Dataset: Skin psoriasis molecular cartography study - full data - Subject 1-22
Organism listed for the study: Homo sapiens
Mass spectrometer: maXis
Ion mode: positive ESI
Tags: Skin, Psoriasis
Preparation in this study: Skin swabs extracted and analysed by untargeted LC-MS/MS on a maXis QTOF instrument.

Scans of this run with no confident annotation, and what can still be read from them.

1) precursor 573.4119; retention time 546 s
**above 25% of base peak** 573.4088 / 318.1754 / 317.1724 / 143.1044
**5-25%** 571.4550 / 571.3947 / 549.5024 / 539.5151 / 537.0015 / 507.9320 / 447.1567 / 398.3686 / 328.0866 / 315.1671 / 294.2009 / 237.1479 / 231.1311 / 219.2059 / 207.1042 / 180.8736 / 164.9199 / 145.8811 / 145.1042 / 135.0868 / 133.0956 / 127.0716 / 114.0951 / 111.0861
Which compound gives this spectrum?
Ion formula C33H58NaO6+; adduct and structure open. A better scan would help confirm this. Much of the strong signal is not assigned to this ion.

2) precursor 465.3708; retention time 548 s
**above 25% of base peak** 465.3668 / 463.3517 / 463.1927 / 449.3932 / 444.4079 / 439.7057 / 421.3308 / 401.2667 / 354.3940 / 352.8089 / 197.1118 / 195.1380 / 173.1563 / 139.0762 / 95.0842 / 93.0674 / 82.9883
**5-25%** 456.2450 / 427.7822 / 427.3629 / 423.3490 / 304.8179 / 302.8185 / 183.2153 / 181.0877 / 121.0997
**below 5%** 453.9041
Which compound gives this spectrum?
Ion formula probably C30H50NaO2+. Another ion of the same compound would help confirm this. Much of the strong signal is not assigned to this ion.

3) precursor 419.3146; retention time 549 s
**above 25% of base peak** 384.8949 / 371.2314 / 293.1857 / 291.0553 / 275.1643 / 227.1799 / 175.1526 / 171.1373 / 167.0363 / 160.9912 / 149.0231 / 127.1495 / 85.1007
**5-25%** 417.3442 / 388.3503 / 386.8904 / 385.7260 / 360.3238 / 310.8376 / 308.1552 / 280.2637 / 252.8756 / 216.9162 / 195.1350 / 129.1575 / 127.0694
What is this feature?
Likely formula C26H42O4 ([M+H]+, ion C26H43O4+). Much of the strong signal is not assigned to this ion.

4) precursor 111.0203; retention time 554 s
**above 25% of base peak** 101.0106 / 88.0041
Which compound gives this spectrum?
Ion formula probably C2H8O3P+. A better scan would help confirm this.

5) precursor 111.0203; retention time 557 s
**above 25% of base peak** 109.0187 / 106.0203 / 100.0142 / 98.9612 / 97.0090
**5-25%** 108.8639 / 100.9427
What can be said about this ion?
Ion formula probably C2H8O3P+. A better scan would help confirm this. Much of the strong signal is not assigned to this ion.

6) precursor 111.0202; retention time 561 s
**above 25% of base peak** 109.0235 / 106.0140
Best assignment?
Ion formula probably C2H8O3P+. A better scan would help confirm this.

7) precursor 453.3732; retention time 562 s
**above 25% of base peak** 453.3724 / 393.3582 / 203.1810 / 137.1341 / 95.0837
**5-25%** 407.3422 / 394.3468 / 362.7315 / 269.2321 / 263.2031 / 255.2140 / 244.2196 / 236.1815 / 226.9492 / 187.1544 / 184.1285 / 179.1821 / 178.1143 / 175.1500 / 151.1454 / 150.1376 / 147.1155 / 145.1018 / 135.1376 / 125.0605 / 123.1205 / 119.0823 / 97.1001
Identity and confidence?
Ion formula probably C31H49O2+. Much of the strong signal is not assigned to this ion.

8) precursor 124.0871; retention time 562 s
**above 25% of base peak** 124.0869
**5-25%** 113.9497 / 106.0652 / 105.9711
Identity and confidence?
Ion formula probably C6H10N3+. A better scan would help confirm this.

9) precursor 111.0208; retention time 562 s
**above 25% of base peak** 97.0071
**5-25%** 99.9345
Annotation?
Ion formula probably C2H8O3P+. A better scan would help confirm this.

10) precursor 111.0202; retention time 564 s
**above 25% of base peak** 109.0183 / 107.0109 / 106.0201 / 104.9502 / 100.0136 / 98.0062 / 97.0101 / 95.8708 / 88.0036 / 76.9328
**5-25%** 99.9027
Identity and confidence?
Ion formula probably C2H8O3P+. A better scan would help confirm this. Much of the strong signal is not assigned to this ion.

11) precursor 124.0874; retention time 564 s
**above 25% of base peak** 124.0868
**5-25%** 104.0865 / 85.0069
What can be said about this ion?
Ion formula probably C6H10N3+. A better scan would help confirm this.

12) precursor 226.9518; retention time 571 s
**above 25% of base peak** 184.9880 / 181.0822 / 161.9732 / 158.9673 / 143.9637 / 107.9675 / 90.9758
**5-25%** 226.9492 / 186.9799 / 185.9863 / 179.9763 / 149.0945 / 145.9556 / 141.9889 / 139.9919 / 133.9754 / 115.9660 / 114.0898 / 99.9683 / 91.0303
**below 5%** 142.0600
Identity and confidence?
Likely inorganic or metal-containing ion. A better scan would help confirm this.

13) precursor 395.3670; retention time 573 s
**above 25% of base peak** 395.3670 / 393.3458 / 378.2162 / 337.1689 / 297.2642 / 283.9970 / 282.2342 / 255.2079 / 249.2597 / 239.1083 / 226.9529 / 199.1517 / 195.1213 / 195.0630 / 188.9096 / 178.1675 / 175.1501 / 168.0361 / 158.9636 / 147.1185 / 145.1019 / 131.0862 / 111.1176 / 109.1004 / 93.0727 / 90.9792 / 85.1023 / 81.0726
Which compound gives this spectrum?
By mass alone: 145.1019 C11H13+, 131.0862 C10H11+, 111.1176 C8H15+, 85.1023 C6H13+.

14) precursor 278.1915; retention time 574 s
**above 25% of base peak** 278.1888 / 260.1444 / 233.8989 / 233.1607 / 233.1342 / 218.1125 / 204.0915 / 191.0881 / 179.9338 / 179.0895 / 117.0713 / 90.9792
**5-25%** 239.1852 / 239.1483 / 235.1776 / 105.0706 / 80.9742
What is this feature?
Ion formula probably C20H24N+. Much of the strong signal is not assigned to this ion.

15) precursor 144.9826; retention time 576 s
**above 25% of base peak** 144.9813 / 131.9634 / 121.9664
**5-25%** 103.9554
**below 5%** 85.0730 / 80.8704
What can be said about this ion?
Likely inorganic or metal-containing ion.

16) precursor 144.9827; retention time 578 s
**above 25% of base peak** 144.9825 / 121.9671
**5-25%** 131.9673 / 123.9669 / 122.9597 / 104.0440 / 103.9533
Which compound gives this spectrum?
Ion formula probably C2H7ClO3P+. A better scan would help confirm this. Much of the strong signal is not assigned to this ion.

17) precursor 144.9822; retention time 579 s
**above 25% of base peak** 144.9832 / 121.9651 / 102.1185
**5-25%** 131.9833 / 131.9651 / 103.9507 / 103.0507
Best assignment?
Ion formula probably C5H2N2NaS+. A better scan would help confirm this. Much of the strong signal is not assigned to this ion.

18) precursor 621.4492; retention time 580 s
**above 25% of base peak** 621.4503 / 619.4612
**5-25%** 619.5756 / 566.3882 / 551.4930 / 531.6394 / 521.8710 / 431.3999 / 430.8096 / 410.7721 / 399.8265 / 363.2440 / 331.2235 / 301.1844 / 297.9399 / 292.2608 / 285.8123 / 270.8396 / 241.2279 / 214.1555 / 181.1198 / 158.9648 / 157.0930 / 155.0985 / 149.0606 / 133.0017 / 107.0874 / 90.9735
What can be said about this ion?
Ion formula probably C38H62NaO5+. Another ion of the same compound would help confirm this. Much of the strong signal is not assigned to this ion.

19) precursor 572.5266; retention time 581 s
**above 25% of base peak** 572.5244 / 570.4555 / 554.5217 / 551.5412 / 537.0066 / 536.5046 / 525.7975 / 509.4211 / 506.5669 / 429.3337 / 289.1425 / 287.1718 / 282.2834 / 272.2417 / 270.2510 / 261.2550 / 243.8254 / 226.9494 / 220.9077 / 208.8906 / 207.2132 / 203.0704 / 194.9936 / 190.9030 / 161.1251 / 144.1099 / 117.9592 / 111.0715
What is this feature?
Ion formula probably C34H70NO5+. A better scan would help confirm this. Much of the strong signal is not assigned to this ion.
